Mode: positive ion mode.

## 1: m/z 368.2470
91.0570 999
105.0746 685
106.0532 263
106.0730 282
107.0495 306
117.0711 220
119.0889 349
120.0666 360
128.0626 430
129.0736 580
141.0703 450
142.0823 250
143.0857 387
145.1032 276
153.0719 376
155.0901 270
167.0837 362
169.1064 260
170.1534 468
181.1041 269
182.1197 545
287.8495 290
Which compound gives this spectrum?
Best ion formula, uncertain: C20H34NO5+. Some main peaks are unassigned, so the spectrum may be mixed. It comes off at 1.4 min.

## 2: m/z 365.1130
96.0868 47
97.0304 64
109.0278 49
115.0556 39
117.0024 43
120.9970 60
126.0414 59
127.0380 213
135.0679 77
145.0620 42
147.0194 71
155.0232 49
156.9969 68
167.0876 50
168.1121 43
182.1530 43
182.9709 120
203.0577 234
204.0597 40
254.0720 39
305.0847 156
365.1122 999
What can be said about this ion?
Losses from the precursor: C6H10O5 to 203.0577. Low-mass fragments fit 145.0620 C5H9N2O3+, 115.0556 C9H7+. It comes off at 0.7 min.

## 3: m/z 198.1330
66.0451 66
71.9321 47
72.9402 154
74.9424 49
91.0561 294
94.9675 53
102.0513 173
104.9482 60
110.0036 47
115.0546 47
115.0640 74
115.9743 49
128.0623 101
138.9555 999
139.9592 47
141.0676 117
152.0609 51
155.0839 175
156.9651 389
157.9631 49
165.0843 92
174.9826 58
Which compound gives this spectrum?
Best ion formula, uncertain: C11H20NS+. This scan alone may not settle the call. Some main peaks are unassigned, so the spectrum may be mixed. It comes off at 2.2 min.

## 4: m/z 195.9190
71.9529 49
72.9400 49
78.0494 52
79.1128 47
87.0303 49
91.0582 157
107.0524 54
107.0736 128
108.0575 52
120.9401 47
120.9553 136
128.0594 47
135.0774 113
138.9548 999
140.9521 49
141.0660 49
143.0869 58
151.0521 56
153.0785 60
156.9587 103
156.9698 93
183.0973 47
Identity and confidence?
Reads as inorganic or metal-containing ion. This scan alone may not settle the call. It comes off at 2.3 min.

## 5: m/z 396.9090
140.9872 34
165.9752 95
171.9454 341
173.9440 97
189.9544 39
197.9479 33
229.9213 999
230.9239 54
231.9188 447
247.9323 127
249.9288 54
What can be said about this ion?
Reads as inorganic or metal-containing ion. It comes off at 1.8 min.

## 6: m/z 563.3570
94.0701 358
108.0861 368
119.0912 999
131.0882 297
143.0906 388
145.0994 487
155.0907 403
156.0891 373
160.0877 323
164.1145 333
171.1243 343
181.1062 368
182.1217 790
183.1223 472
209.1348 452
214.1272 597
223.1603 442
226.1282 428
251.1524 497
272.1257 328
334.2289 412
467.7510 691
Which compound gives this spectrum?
Low-mass fragments fit 160.0877 C9H10N3+. It comes off at 1.4 min.

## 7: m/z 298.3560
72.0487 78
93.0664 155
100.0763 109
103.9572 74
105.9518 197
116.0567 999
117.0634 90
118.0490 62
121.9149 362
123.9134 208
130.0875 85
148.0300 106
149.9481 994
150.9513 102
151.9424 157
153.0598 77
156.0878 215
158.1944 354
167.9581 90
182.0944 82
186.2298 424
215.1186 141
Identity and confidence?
Unassigned. It comes off at 1.6 min.

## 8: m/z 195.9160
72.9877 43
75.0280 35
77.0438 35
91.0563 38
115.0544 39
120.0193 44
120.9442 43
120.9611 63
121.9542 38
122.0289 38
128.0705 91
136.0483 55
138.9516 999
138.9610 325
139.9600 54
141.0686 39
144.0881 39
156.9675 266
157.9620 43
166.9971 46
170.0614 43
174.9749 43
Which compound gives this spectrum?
Reads as inorganic or metal-containing ion. This scan alone may not settle the call. It comes off at 2.5 min.

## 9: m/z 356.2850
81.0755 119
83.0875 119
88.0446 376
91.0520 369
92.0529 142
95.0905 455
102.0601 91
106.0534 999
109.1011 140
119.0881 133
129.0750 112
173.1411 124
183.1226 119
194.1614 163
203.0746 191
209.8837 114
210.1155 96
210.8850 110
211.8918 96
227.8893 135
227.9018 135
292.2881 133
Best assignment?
No confident match or formula. It comes off at 1.4 min.

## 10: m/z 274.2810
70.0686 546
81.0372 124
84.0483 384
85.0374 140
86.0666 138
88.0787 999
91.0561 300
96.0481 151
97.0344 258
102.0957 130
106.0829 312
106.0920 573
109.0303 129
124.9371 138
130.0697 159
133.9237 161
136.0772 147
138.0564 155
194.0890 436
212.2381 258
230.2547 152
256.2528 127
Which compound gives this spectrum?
No annotation. It comes off at 1.0 min.

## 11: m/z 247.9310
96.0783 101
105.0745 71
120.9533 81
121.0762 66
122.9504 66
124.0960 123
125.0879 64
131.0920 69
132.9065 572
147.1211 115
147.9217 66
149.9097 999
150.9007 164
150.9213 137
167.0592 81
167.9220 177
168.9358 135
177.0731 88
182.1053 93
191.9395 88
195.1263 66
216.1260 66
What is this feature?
Unassigned. It comes off at 1.8 min.

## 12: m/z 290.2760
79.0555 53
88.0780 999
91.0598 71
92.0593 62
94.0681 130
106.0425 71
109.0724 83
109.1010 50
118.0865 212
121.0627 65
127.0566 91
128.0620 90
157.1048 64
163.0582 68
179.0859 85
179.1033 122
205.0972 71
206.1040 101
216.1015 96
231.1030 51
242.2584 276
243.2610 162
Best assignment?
Low-mass fragments fit 79.0555 C6H7+. It comes off at 1.2 min.

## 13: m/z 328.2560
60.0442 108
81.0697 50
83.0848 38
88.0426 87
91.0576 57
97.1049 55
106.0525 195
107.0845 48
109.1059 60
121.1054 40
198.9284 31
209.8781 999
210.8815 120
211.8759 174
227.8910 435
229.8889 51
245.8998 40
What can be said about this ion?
Low-mass fragments fit 81.0697 C6H9+, 60.0442 C2H6NO+. It comes off at 2.1 min.

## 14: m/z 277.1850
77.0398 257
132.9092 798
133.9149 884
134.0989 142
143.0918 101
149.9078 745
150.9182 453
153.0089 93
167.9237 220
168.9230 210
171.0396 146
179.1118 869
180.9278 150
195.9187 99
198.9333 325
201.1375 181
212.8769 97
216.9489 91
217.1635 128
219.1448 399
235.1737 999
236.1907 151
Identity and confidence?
Losses from the precursor: C2H2O to 235.1737, C2H4O2 to 217.1635. Low-mass fragments fit 77.0398 C6H5+. It comes off at 2.8 min.

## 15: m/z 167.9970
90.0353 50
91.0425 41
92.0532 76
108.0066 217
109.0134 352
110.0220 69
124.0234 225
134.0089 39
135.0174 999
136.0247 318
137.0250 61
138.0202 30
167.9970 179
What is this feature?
Tentative formulas, best first: C3H6NO5S+, score 0.44. It comes off at 1.7 min.

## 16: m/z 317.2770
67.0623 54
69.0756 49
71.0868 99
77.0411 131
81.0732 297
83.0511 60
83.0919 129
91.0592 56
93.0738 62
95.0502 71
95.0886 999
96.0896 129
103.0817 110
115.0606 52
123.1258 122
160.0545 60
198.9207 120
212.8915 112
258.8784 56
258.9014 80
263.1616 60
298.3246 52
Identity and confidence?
Low-mass fragments fit 95.0502 C6H7O+, 71.0868 C5H11+. It comes off at 3.2 min.

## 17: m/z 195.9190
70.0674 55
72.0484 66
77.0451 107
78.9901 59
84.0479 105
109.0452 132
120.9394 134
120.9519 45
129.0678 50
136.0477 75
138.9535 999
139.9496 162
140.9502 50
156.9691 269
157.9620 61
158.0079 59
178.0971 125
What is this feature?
Reads as inorganic or metal-containing ion. This scan alone may not settle the call. It comes off at 3.6 min.

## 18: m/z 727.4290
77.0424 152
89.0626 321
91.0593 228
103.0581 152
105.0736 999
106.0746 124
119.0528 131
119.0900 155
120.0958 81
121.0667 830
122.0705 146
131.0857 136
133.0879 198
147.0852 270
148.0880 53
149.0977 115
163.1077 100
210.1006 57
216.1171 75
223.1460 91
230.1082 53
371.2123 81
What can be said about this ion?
Low-mass fragments fit 149.0977 C10H13O+, 131.0857 C10H11+. It comes off at 3.2 min.

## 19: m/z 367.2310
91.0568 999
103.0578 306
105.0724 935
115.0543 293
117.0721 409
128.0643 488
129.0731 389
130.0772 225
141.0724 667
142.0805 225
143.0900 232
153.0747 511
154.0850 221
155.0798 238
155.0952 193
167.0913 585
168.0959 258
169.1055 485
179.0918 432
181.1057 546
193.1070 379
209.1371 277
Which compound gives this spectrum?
Best ion formula, uncertain: C24H31O3+. This scan alone may not settle the call. Some main peaks are unassigned, so the spectrum may be mixed. It comes off at 2.6 min.

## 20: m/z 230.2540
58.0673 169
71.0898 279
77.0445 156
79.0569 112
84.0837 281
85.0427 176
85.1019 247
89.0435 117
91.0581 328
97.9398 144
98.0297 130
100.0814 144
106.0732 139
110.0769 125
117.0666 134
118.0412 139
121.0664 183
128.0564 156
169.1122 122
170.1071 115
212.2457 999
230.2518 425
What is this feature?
Unassigned. It comes off at 1.0 min.

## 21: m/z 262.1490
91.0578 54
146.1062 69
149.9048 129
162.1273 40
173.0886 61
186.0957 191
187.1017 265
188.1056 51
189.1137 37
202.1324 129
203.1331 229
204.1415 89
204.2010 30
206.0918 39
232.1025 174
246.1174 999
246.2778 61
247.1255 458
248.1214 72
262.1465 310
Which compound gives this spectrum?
Tentative formulas, best first: C12H24NO3S+, score 0.43. It comes off at 2.8 min.

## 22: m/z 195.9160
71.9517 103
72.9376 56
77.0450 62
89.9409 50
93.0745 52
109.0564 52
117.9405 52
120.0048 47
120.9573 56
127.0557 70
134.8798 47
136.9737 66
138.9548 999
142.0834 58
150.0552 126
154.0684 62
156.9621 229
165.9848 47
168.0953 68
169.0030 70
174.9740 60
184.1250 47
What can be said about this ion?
Reads as inorganic or metal-containing ion. This scan alone may not settle the call. It comes off at 1.7 min.

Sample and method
Organism: Bacillus velezensis and Rhizoctonia solani
Instrument: Xevo G2 Q-Tof
Preparation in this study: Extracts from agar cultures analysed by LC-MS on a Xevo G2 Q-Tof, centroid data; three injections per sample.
Setting: co-culture zone, B. velezensis side
Treatment: co-culture with R. solani
Dataset: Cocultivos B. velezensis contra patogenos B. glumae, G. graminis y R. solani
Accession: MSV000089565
